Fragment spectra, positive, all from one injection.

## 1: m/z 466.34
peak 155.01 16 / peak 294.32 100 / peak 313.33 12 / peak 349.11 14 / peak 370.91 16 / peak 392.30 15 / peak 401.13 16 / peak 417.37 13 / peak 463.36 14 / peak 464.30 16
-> Tentative composition C23H49NO6P+. This scan alone may not settle the call. Retention 7.0 min.

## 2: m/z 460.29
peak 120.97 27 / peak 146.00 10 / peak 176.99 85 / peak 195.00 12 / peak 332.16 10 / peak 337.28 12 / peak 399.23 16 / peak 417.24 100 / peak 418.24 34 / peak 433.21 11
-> Tentatively the lipid LPE O-16:1 (C21H44NO6P, [M+Na]+). This scan alone may not settle the call. Retention 6.4 min.

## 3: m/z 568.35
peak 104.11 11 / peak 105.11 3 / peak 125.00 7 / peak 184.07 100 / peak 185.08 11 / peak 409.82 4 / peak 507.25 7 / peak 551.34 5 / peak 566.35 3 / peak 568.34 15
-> Tentatively the lipid LPC 22:6 (C30H50NO7P, [M+H]+). Retention 6.1 min.

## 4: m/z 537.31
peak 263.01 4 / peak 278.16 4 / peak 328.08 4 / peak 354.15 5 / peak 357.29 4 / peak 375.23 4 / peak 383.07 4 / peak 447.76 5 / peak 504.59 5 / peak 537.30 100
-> Tentative composition C24H52NaO7P2+. This ion alone may not settle the call. Retention 6.2 min.

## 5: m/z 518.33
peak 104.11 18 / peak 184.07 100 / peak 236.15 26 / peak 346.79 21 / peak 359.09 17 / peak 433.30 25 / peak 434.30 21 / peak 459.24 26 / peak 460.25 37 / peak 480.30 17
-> Tentative composition C24H50NNaO7P+. This scan alone may not settle the call. Retention 6.3 min.

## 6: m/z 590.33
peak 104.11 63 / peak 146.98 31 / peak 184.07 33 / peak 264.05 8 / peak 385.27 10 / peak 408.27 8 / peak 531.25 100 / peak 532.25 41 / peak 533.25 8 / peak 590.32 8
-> Tentatively the lipid LPC 22:6 (C30H50NO7P, [M+Na]+). This scan alone may not settle the call. Retention 6.1 min.

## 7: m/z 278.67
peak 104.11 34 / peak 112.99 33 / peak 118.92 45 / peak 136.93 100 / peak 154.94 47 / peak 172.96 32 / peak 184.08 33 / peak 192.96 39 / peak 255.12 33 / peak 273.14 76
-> Likely inorganic or metal-containing ion. This scan alone may not settle the call. Retention 6.4 min.

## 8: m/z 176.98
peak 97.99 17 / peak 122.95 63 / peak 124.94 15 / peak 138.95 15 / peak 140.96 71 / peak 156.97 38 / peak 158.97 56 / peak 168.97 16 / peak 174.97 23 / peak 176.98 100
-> Likely inorganic or metal-containing ion. Retention 5.6 min.

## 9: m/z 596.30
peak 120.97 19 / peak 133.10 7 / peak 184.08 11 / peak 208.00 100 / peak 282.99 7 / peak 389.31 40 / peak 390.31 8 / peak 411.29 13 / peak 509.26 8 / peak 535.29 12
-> Likely formula C28H48NO9P ([M+Na]+, ion C28H48NNaO9P+). This ion alone may not settle the call. Retention 6.4 min.

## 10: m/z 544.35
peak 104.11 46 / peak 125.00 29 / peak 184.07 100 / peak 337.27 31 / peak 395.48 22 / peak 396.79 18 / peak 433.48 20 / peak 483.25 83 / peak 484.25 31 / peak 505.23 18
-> Tentative composition C28H51NO7P+. This scan alone may not settle the call. Retention 6.1 min.

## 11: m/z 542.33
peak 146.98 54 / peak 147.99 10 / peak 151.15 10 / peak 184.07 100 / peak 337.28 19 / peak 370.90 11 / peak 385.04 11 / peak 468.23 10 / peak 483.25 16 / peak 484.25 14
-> Tentatively the lipid LPC 20:5 (C28H48NO7P, [M+H]+). This scan alone may not settle the call. Retention 6.0 min.

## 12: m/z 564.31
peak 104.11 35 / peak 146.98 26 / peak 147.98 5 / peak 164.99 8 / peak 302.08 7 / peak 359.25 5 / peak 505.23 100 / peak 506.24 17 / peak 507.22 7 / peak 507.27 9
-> Tentatively the lipid LPC 20:5 (C28H48NO7P, [M+Na]+). This scan alone may not settle the call. Retention 5.9 min.

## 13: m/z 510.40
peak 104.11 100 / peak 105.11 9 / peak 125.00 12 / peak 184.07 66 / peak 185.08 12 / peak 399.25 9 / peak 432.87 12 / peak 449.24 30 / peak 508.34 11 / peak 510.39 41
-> Likely formula C26H56NO6P ([M+H]+, ion C26H57NO6P+). This scan alone may not settle the call. Retention 7.0 min.

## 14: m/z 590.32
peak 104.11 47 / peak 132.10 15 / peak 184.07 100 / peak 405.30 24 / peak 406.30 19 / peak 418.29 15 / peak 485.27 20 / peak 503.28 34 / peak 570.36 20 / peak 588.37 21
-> Tentative composition C28H49NO10P+. This scan alone may not settle the call. Retention 5.6 min.

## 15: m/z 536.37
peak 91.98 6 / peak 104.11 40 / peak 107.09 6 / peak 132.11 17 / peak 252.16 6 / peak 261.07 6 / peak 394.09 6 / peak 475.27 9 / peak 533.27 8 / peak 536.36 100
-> Tentative composition C30H50NO7+. This scan alone may not settle the call. Retention 6.0 min.

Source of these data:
Species: Acropora yongei
Acquired on: maXis
Study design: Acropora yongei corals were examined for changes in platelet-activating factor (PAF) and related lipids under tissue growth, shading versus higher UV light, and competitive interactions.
Sample metadata: method: C18 UPLC, positive ESI, maXis Q-TOF; extract: 70% methanol; material: coral tissue extract
Title: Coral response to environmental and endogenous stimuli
